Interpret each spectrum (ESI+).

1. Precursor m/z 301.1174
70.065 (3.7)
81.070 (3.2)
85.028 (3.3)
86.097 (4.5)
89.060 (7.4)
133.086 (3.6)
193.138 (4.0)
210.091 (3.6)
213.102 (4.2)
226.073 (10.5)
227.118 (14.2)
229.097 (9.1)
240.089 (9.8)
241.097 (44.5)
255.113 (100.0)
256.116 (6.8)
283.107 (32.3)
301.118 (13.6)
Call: Ion C16H17N2O4+, likely [M+H]+ of C16H16N2O4; structure open. (p = 0.88). Observed at 233 s.
Peak assignments: m/z 213.102 C13H13N2O+ | m/z 226.073 C13H10N2O2+• | m/z 227.118 C14H15N2O+ | m/z 229.097 C13H13N2O2+ | m/z 241.097 C14H13N2O2+ | m/z 255.113 C15H15N2O2+ | m/z 283.107 C16H15N2O3+ | m/z 301.118 precursor
Possible structures for C16H16N2O4 [M+H]+ (probability): C=CC1=C(C)C(=CC2=NC(=O)C(CCC(=O)O)=C2C)NC1=O, p=10% | none of these, p=90%

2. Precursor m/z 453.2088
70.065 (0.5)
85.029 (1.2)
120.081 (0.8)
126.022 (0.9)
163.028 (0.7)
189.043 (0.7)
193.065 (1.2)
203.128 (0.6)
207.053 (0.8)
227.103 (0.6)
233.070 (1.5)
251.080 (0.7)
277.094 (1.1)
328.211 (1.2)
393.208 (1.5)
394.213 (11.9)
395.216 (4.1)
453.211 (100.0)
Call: Best ion formula, uncertain: C18H38KO10+. Another ion of the same compound would help confirm this. Observed at 158 s.

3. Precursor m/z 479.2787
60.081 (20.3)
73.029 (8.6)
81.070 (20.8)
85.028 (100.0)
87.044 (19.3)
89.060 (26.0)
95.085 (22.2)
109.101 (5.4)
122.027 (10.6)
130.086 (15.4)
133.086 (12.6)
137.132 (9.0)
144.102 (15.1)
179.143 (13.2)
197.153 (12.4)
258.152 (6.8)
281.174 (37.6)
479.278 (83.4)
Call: Low-mass fragments fit 137.132 C10H17+, 109.101 C8H13+, 95.085 C7H11+, 89.060 C4H9O2+, 87.044 C4H7O2+, 85.028 C4H5O2+, 81.070 C6H9+, 73.029 C3H5O2+, 60.081 C3H10N+. Formula candidates: C22H43N2O7S+ 0.10. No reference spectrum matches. Observed at 248 s.

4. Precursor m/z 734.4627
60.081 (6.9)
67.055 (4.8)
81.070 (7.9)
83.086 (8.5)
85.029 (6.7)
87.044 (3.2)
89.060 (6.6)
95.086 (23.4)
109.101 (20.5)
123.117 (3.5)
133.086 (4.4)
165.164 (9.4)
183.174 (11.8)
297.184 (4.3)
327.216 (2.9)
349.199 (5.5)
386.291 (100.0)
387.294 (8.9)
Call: Low-mass fragments fit 165.164 C12H21+, 109.101 C8H13+, 95.086 C7H11+, 89.060 C4H9O2+, 85.029 C4H5O2+, 83.086 C6H11+, 81.070 C6H9+, 60.081 C3H10N+. Formula candidates: C44H64NO8+ 0.26. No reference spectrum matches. Observed at 337 s.

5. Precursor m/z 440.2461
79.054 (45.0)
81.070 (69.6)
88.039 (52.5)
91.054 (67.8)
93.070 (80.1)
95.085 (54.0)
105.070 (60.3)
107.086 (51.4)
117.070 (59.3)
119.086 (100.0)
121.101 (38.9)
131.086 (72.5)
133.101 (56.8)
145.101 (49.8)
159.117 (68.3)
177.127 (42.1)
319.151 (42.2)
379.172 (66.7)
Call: Tentatively LTE4, CCCCCC=CCC=CC=CC=CC(SCC(N)C(=O)O)C(O)CCCC(=O)O or a related isomer (C23H37NO5S, [M+H]+). (p = 0.58). Observed at 287 s.
Peak assignments: m/z 79.054 C6H7+ | m/z 81.070 C6H9+ | m/z 88.039 C3H6NO2+ | m/z 91.054 C7H7+ | m/z 93.070 C7H9+ | m/z 95.085 C7H11+ | m/z 105.070 C8H9+ | m/z 107.086 C8H11+ | m/z 117.070 C9H9+ | m/z 119.086 C9H11+ | m/z 121.101 C9H13+ | m/z 131.086 C10H11+ | m/z 145.101 C11H13+ | m/z 159.117 C12H15+ | m/z 177.127 C12H17O+

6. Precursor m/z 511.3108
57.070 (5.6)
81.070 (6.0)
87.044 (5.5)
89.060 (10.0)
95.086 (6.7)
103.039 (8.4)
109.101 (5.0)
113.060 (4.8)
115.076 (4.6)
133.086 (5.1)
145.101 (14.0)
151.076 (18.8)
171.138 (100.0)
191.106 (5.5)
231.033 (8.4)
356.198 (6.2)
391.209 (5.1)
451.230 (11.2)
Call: Ion C24H47O11+, likely [M+H]+ of C24H46O11; structure open. (p = 0.76). Observed at 317 s.
Peak assignments: m/z 57.070 C4H9+ | m/z 81.070 C6H9+ | m/z 87.044 C4H7O2+ | m/z 89.060 C4H9O2+ | m/z 95.086 C7H11+ | m/z 103.039 C4H7O3+ | m/z 109.101 C8H13+ | m/z 113.060 C6H9O2+ | m/z 115.076 C6H11O2+ | m/z 145.101 C11H13+ | m/z 151.076 C9H11O2+ | m/z 171.138 C10H19O2+ | m/z 191.106 C12H15O2+
Possible structures for C24H46O11 [M+H]+ (probability): CCCCC(CC)C(=O)OCCOCCOCCOCCOCCOCCOCCOCC(=O)O, p=15% | CCCCCCCC(=O)OCCOCCOCCOCCOCCOCCOCCOCC(=O)O, p=12% | none of these, p=73%

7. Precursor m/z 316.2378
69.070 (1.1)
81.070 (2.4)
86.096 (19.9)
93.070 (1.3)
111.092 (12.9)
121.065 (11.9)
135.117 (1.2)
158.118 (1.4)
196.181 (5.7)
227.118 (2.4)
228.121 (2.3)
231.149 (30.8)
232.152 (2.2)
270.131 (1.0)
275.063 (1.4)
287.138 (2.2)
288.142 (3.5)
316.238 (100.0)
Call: Best ion formula, uncertain: C19H30N3O+. (p = 0.87). Observed at 212 s.
Peak assignments: m/z 81.070 C6H9+ | m/z 86.096 C5H12N+ | m/z 93.070 C7H9+ | m/z 111.092 C6H11N2+ | m/z 121.065 C8H9O+ | m/z 196.181 C11H22N3+ | m/z 231.149 C14H19N2O+ | m/z 316.238 precursor

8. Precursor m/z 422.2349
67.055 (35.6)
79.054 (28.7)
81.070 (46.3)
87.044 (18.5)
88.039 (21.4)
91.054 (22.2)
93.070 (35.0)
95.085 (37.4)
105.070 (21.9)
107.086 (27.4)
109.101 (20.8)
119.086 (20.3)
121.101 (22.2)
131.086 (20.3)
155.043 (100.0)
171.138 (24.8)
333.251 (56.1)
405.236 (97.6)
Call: Best ion formula, uncertain: C23H36NO4S+. A better scan would help confirm this. (p = 0.85). Observed at 345 s.
Peak assignments: m/z 67.055 C5H7+ | m/z 79.054 C6H7+ | m/z 81.070 C6H9+ | m/z 87.044 C4H7O2+ | m/z 88.039 C3H6NO2+ | m/z 91.054 C7H7+ | m/z 93.070 C7H9+ | m/z 95.085 C7H11+ | m/z 105.070 C8H9+ | m/z 107.086 C8H11+ | m/z 109.101 C8H13+ | m/z 119.086 C9H11+ | m/z 121.101 C9H13+ | m/z 131.086 C10H11+ | m/z 171.138 C10H19O2+

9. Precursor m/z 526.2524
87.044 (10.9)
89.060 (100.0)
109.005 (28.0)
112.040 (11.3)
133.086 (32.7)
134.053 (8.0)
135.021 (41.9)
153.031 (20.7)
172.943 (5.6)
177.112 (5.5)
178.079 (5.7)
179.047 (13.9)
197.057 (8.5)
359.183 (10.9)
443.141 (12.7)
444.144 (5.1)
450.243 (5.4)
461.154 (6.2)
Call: Low-mass fragments fit 112.040 C5H6NO2+, 89.060 C4H9O2+, 87.044 C4H7O2+. No formula scored well. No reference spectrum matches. Observed at 192 s.

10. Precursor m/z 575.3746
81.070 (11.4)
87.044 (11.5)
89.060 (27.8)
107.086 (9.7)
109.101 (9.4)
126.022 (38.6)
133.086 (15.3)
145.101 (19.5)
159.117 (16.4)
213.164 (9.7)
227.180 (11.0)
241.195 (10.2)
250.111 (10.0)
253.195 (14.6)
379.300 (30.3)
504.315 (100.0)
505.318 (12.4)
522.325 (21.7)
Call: Tentatively CC(CCCC(C)C1CCC2C3C(O)CC4CC(O)CCC4(C)C3CC(O)C12C)C(=O)NCCS(=O)(=O)O or a related isomer (C29H51NO7S, [M+NH4]+). Likely class: Steroids and steroid derivatives. (p = 0.52). Observed at 269 s.
Peak assignments: m/z 81.070 C6H9+ | m/z 87.044 C4H7O2+ | m/z 107.086 C8H11+ | m/z 109.101 C8H13+ | m/z 126.022 C2H8NO3S+ | m/z 145.101 C11H13+ | m/z 159.117 C12H15+ | m/z 213.164 C16H21+ | m/z 227.180 C17H23+ | m/z 241.195 C18H25+ | m/z 250.111 C10H20NO4S+ | m/z 253.195 C19H25+ | m/z 504.315 C29H46NO4S+ | m/z 522.325 C29H48NO5S+
Possible structures for C29H51NO7S [M+NH4]+ (probability): CC(CCCC(C)C1CCC2C3C(O)CC4CC(O)CCC4(C)C3CC(O)C12C)C(=O)NCCS(=O)(=O)O, p=22% | CC(CCCC(C)C1CCC2C3C(O)CC4CC(O)CC(O)C4(C)C3CCC12C)C(=O)NCCS(=O)(=O)O, p=4% | none of these, p=74%

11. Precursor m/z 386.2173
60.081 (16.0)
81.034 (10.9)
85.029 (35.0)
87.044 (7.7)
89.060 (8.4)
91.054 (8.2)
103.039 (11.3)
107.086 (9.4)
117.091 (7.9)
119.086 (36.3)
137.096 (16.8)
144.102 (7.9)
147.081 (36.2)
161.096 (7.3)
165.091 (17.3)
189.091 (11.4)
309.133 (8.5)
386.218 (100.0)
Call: Ion C19H32NO7+, likely [M+H]+ of C19H31NO7; structure open. (p = 0.89). Observed at 179 s.
Peak assignments: m/z 60.081 C3H10N+ | m/z 81.034 C5H5O+ | m/z 85.029 C4H5O2+ | m/z 87.044 C4H7O2+ | m/z 89.060 C4H9O2+ | m/z 91.054 C7H7+ | m/z 103.039 C4H7O3+ | m/z 107.086 C8H11+ | m/z 117.091 C6H13O2+ | m/z 119.086 C9H11+ | m/z 137.096 C9H13O+ | m/z 144.102 C7H14NO2+ | m/z 147.081 C10H11O+ | m/z 161.096 C11H13O+ | m/z 165.091 C10H13O2+ | m/z 189.091 C12H13O2+ | m/z 309.133 C16H21O6+ | m/z 386.218 precursor

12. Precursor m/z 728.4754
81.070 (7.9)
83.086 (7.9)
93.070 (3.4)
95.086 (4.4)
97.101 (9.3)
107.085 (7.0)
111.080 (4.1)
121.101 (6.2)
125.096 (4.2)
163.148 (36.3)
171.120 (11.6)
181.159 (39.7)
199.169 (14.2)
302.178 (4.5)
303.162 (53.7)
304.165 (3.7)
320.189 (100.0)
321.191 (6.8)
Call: Formula candidates: C39H70NO9S+ 0.58. If right, neutral C39H69NO9S, [M+H]+. Under C39H70NO9S+: fragments: 320.189 C15H30NO4S+, 303.162 C15H27O4S+, 302.178 C15H28NO3S+, 199.169 C12H23O2+, 181.159 C12H21O+, 171.120 C10H19S+, 163.148 C12H19+, 125.096 C8H13O+, 121.101 C9H13+, 111.080 C7H11O+, 107.085 C8H11+, 97.101 C7H13+, 95.086 C7H11+, 83.086 C6H11+, 81.070 C6H9+. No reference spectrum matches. Observed at 296 s.

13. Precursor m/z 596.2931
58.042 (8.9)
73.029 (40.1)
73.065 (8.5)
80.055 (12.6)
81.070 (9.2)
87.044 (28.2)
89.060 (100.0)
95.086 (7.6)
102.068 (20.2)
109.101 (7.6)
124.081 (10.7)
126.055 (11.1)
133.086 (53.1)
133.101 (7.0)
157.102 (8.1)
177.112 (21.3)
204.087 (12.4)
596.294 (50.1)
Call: Formula candidates: C26H46NO14+ 0.73. If right, neutral C26H45NO14, [M+H]+. Under C26H46NO14+: assigned ions: 204.087 C8H14NO5+, 177.112 C8H17O4+, 157.102 C12H13+, 126.055 C6H8NO2+, 109.101 C8H13+, 95.086 C7H11+, 89.060 C4H9O2+, 87.044 C4H7O2+, 81.070 C6H9+, 73.065 C4H9O+, 73.029 C3H5O2+. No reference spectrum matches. Observed at 270 s.

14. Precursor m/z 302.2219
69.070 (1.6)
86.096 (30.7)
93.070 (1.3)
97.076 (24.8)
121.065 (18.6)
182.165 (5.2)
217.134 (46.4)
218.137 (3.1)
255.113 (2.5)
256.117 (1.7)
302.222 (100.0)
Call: Formula candidates: C18H28N3O+ 0.72. If right, neutral C18H27N3O, [M+H]+. Under C18H28N3O+: assigned ions: 217.134 C13H17N2O+, 182.165 C10H20N3+, 121.065 C8H9O+, 97.076 C5H9N2+, 86.096 C5H12N+. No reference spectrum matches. Observed at 210 s.

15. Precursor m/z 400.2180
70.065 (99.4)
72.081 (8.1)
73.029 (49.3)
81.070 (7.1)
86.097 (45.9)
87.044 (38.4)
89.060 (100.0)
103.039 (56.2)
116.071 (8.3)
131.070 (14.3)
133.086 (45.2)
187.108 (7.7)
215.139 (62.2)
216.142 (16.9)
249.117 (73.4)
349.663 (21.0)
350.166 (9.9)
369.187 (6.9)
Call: The ion is C16H34NO10+. A better scan would help confirm this. (p = 0.96). Observed at 165 s.
Peak assignments: m/z 73.029 C3H5O2+ | m/z 81.070 C6H9+ | m/z 87.044 C4H7O2+ | m/z 89.060 C4H9O2+ | m/z 103.039 C4H7O3+ | m/z 131.070 C6H11O3+

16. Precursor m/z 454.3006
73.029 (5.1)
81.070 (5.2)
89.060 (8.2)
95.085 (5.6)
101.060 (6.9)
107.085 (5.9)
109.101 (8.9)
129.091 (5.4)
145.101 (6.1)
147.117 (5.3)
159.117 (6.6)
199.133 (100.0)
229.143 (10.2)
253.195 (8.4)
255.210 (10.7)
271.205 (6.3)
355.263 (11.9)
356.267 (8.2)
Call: Low-mass fragments fit 159.117 C12H15+, 147.117 C11H15+, 145.101 C11H13+, 109.101 C8H13+, 107.085 C8H11+, 95.085 C7H11+, 89.060 C4H9O2+, 81.070 C6H9+, 73.029 C3H5O2+. Formula candidates: C25H44NO4S+ 0.12. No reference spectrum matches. Observed at 252 s.

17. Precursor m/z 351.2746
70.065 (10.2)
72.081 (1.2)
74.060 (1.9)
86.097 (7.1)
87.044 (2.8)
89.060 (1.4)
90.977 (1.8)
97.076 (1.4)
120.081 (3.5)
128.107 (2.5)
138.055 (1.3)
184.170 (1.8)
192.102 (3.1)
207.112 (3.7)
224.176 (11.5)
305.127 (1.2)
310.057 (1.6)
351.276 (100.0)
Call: Low-mass fragments fit 138.055 C7H8NO2+, 120.081 C8H10N+, 97.076 C5H9N2+, 89.060 C4H9O2+, 87.044 C4H7O2+, 86.097 C5H12N+, 74.060 C3H8NO+, 72.081 C4H10N+, 70.065 C4H8N+. Formula candidates: C19H35N4O2+ 0.18. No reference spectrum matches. Observed at 151 s.

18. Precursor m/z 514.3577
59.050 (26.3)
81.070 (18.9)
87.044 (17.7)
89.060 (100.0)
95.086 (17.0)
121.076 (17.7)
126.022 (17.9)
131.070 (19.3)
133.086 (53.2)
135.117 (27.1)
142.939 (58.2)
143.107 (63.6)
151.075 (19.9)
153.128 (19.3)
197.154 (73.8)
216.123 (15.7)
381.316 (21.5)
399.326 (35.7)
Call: Ion C24H52NO10+, likely [M+NH4]+ of C24H48O10; structure open. A better scan would help confirm this. (p = 0.88). Observed at 268 s.
Peak assignments: m/z 59.050 C3H7O+ | m/z 81.070 C6H9+ | m/z 87.044 C4H7O2+ | m/z 89.060 C4H9O2+ | m/z 95.086 C7H11+ | m/z 131.070 C6H11O3+ | m/z 135.117 C10H15+ | m/z 143.107 C8H15O2+ | m/z 151.075 C9H11O2+ | m/z 153.128 C10H17O+ | m/z 197.154 C12H21O2+ | m/z 216.123 C10H18NO4+
Possible structures for C24H48O10 [M+NH4]+ (probability): CCCCCC(=O)OCCOCCOCCOCCOCCOCCOCCOCCOCC, p=24% | none of these, p=76%

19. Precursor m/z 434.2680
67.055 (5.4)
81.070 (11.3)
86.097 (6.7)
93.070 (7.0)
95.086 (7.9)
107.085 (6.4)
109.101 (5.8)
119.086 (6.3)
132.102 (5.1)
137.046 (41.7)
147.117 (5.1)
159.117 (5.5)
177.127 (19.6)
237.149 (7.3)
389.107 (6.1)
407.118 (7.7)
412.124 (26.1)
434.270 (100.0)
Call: Low-mass fragments fit 159.117 C12H15+, 147.117 C11H15+, 132.102 C6H14NO2+, 119.086 C9H11+, 109.101 C8H13+, 107.085 C8H11+, 95.086 C7H11+, 93.070 C7H9+, 86.097 C5H12N+, 81.070 C6H9+, 67.055 C5H7+. No formula scored well. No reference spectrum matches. Observed at 310 s.

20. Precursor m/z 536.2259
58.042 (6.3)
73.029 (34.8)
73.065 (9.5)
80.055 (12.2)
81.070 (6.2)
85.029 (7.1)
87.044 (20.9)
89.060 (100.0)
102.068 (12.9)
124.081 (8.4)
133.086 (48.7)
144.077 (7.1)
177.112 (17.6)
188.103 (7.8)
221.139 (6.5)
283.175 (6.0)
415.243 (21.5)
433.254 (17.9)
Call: Low-mass fragments fit 89.060 C4H9O2+, 87.044 C4H7O2+, 85.029 C4H5O2+, 81.070 C6H9+, 73.065 C4H9O+, 73.029 C3H5O2+. No formula scored well. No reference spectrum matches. Observed at 264 s.

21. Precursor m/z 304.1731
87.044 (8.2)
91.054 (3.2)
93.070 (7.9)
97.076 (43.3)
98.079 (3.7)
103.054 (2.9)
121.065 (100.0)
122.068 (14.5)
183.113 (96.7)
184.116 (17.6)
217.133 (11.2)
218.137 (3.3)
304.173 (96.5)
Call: Low-mass fragments fit 97.076 C5H9N2+, 93.070 C7H9+, 87.044 C4H7O2+. No formula scored well. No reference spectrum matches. Observed at 151 s.

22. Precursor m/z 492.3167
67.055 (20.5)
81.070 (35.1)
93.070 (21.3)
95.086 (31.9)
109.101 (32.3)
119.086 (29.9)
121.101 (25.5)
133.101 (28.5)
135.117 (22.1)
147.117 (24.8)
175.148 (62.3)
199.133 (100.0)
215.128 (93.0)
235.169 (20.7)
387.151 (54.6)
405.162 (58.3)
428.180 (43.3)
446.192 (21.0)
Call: Ion C24H46NO9+, likely [M+NH4]+ of C24H42O9; structure open. A better scan would help confirm this. (p = 0.85). Observed at 328 s.
Peak assignments: m/z 67.055 C5H7+ | m/z 81.070 C6H9+ | m/z 93.070 C7H9+ | m/z 95.086 C7H11+ | m/z 109.101 C8H13+ | m/z 119.086 C9H11+ | m/z 121.101 C9H13+ | m/z 135.117 C10H15+ | m/z 147.117 C11H15+ | m/z 175.148 C13H19+ | m/z 199.133 C11H19O3+ | m/z 215.128 C11H19O4+ | m/z 235.169 C15H23O2+
Possible structures for C24H42O9 [M+NH4]+ (probability): CCCCCCC(CC=CCCCCCCCC(=O)O)OC1OC(C(=O)O)C(O)C(O)C1O (in silico), p=7% | CCCCCCCCC=CC(CCCCCCC(=O)O)OC1OC(C(=O)O)C(O)C(O)C1O (in silico), p=3% | none of these, p=90%

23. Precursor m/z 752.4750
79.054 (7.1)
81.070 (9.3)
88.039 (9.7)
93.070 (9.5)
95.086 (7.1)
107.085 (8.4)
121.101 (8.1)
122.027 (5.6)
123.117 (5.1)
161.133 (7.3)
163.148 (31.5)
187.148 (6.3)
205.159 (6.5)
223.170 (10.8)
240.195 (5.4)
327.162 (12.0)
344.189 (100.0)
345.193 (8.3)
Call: Low-mass fragments fit 163.148 C12H19+, 161.133 C12H17+, 123.117 C9H15+, 121.101 C9H13+, 107.085 C8H11+, 95.086 C7H11+, 93.070 C7H9+, 88.039 C3H6NO2+, 81.070 C6H9+, 79.054 C6H7+. No formula scored well. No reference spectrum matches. Observed at 296 s.

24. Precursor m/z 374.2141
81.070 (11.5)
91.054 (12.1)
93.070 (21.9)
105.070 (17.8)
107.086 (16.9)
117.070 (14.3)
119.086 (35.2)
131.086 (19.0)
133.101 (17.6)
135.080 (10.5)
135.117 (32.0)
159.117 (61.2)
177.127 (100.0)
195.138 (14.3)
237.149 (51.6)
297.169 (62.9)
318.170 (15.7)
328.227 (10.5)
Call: Low-mass fragments fit 159.117 C12H15+, 135.117 C10H15+, 135.080 C9H11O+, 131.086 C10H11+, 119.086 C9H11+, 117.070 C9H9+, 107.086 C8H11+, 105.070 C8H9+, 93.070 C7H9+, 91.054 C7H7+, 81.070 C6H9+. No formula scored well. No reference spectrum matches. Observed at 282 s.

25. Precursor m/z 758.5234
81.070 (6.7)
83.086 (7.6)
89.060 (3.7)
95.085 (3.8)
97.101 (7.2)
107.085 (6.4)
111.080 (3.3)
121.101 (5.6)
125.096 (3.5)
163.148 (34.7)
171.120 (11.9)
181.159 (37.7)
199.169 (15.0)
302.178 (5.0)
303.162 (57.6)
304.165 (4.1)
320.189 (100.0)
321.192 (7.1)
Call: Low-mass fragments fit 163.148 C12H19+, 121.101 C9H13+, 107.085 C8H11+, 97.101 C7H13+, 83.086 C6H11+, 81.070 C6H9+. No formula scored well. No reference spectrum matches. Observed at 290 s.

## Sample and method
Organism or sample type: Homo sapiens
MS platform: Q Exactive
Study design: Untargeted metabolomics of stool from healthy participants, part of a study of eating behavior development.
This injection: material: stool; method: C18 RP-UHPLC, Q Exactive, positive mode; extract: ethanol-water (9:1); clinical group: healthy
Data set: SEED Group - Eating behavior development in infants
Tags: Metabolomics
